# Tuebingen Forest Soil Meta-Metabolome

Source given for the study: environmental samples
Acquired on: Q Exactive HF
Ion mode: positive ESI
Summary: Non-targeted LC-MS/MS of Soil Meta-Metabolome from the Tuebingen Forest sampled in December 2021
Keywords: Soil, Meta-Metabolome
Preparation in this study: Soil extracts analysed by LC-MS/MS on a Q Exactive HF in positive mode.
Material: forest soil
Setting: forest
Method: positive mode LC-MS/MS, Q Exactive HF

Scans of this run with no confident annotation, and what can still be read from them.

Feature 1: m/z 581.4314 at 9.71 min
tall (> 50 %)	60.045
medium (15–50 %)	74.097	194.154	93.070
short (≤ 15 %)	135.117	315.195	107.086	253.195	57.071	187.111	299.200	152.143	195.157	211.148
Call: Best ion formula, uncertain: C36H57N2O4+. Another ion of the same compound would help confirm this.
Peak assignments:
315.195 C20H27O3+
299.200 C20H27O2+
253.195 C19H25+
194.154 C12H20NO+
187.111 C13H15O+
152.143 C10H18N+
135.117 C10H15+
107.086 C8H11+
93.070 C7H9+
74.097 C4H12N+
60.045 C2H6NO+
57.071 C4H9+

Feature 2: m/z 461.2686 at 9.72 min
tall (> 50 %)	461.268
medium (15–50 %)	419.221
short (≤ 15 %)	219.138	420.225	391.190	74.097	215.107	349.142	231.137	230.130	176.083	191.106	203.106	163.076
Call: Best ion formula, uncertain: C30H37O4+.
Peak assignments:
461.268 C30H37O4+ precursor
419.221 C27H31O4+ (loss of C3H6)
391.190 C25H27O4+ (loss of C5H10)
230.130 C15H18O2+•
219.138 C14H19O2+
215.107 C14H15O2+
203.106 C13H15O2+
191.106 C12H15O2+
176.083 C11H12O2+•
163.076 C10H11O2+

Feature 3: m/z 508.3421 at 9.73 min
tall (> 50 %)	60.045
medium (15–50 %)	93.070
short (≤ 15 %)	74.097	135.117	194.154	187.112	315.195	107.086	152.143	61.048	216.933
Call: Best ion formula, uncertain: C32H46NO4+.
Peak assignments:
194.154 C12H20NO+
187.112 C13H15O+
135.117 C10H15+
107.086 C8H11+
93.070 C7H9+
74.097 C4H12N+
60.045 C2H6NO+
